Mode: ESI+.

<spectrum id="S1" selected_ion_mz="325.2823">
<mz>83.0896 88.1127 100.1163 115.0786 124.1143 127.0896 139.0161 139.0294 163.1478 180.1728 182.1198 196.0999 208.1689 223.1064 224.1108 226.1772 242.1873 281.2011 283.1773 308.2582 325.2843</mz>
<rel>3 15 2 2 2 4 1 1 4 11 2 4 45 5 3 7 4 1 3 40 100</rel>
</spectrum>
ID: Ranked ion formulas (unconfirmed): C19H37N2O2+ (score 0.90, explains 43%). If right, neutral C19H36N2O2, [M+H]+. Under C19H37N2O2+: assigned ions: 308.2582 C19H34NO2+, 208.1689 C13H22NO+, 163.1478 C12H19+, 88.1127 C5H14N+. Neutral losses: NH3 to 308.2582. Retention time: 5.9 min.

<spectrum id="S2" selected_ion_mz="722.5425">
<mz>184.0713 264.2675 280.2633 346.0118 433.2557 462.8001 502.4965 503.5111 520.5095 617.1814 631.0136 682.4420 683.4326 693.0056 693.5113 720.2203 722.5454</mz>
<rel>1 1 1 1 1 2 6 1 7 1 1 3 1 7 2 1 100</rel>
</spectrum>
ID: Composition C40H78NNaO6P+; not identified further. This ion alone may not settle the call. (p = 0.97). Retention time: 6.0 min.

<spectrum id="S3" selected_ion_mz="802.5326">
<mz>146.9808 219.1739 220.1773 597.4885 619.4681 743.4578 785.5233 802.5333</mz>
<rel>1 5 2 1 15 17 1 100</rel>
<annotation>"C2H5NaO4P+" "C15H23O+" "" "" "" "C41H69NaO8P+ (C3H9N lost)" "" "precursor"</annotation>
</spectrum>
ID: Likely the lipid PC 36:5 (C44H78NO8P, [M+Na]+). (p = 0.84). Retention time: 6.0 min.

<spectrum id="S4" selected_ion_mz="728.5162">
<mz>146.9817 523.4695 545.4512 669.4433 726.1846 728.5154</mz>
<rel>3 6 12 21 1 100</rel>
<annotation>"C2H5NaO4P+" "" "" "C35H67NaO8P+ (C3H9N lost)" "" "precursor"</annotation>
</spectrum>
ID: Likely formula C38H76NO8P ([M+Na]+, ion C38H76NNaO8P+). Class: Glycerophospholipids. (p = 0.75). Retention time: 6.2 min.

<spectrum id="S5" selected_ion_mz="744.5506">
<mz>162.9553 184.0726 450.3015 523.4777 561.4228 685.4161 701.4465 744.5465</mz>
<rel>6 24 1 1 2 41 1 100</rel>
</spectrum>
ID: Tentative composition C41H79NO8P+. Retention time: 6.2 min.

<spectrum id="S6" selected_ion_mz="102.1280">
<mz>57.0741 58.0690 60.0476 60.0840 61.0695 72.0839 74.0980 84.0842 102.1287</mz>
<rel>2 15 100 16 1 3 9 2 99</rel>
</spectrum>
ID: Tentative composition C6H16N+. Some main peaks are unassigned, so the spectrum may be mixed. Retention time: 6.7 min.

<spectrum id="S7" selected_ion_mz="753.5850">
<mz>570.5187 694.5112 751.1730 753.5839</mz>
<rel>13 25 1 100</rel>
<annotation>"" "C38H74NNaO6P+ (C3H9N lost)" "" "precursor"</annotation>
</spectrum>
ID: Likely formula C41H83N2O6P ([M+Na]+, ion C41H83N2NaO6P+). Class: Sphingolipids. (p = 0.82). Retention time: 6.7 min.

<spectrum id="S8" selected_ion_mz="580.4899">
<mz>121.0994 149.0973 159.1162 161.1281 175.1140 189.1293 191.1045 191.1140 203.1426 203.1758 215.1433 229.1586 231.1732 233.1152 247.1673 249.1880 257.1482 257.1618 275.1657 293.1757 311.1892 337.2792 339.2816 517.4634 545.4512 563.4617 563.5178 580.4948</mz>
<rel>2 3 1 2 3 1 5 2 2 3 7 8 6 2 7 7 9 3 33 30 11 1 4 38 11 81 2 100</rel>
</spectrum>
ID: Likely formula C35H62O5 ([M+NH4]+, ion C35H66NO5+). Retention time: 6.8 min.

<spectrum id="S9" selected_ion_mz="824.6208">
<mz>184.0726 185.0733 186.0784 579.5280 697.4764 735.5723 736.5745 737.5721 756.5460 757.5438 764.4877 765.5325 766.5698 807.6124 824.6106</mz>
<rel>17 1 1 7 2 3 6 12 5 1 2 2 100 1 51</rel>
<annotation>"C5H15NO4P+" "" "" "" "" "" "" "" "" "" "" "" "C44H81NO7P+ (C3H6O lost)" "" "precursor"</annotation>
</spectrum>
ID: Tentative composition C47H87NO8P+. Retention time: 6.8 min.

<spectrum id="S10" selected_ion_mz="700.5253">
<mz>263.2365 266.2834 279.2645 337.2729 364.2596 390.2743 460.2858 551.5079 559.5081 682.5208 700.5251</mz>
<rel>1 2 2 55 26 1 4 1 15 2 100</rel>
<annotation>"" "" "" "C21H37O3+" "C18H39NO4P+" "" "C23H43NO6P+" "" "C37H67O3+" "C39H73NO6P+ (H2O lost)" "precursor"</annotation>
</spectrum>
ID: Tentatively the lipid PE O-34:3 (C39H74NO7P, [M+H]+). (p = 0.58). Retention time: 6.8 min.

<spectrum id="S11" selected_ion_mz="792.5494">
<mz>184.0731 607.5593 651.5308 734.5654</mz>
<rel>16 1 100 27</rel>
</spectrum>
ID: Tentative composition C45H79NO8P+. Retention time: 6.9 min.

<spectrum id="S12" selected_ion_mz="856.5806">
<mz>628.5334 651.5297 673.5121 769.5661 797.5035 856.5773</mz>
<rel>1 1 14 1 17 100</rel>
<annotation>"" "" "" "" "C45H75NaO8P+ (C3H9N lost)" "precursor"</annotation>
</spectrum>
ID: Likely formula C48H84NO8P ([M+Na]+, ion C48H84NNaO8P+). (p = 0.88). Retention time: 7.0 min.

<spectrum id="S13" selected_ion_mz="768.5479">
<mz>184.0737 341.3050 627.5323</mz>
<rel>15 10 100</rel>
<annotation>"C5H15NO4P+" "C21H41O3+" "C41H71O4+"</annotation>
</spectrum>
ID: Tentative composition C43H79NO8P+. Class: Glycerophospholipids. (p = 0.90). Retention time: 7.1 min.

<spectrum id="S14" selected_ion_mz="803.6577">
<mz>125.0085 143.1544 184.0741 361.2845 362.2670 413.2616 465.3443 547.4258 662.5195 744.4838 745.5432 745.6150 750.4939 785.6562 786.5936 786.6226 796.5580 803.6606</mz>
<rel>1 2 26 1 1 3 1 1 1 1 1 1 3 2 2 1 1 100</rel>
<annotation>"" "C8H19N2+" "" "" "C22H36NO3+" "" "" "" "" "" "" "C43H86O7P+ (C2H6N2 lost)" "" "C45H90N2O6P+ (H2O lost)" "" "" "" "precursor"</annotation>
</spectrum>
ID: Likely formula C45H91N2O7P ([M+H]+, ion C45H92N2O7P+). (p = 0.74). Retention time: 7.1 min.

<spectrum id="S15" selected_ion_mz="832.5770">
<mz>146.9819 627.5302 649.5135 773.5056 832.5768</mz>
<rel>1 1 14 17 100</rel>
<annotation>"" "" "" "C43H75NaO8P+ (C3H9N lost)" "precursor"</annotation>
</spectrum>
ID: Likely formula C46H84NO8P ([M+Na]+, ion C46H84NNaO8P+). Class: Glycerophospholipids. (p = 0.80). Retention time: 7.1 min.

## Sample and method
Source: Homo sapiens
Material: postmortem serum
Clinical group: control (non-SIDS death)
Method: positive mode
Data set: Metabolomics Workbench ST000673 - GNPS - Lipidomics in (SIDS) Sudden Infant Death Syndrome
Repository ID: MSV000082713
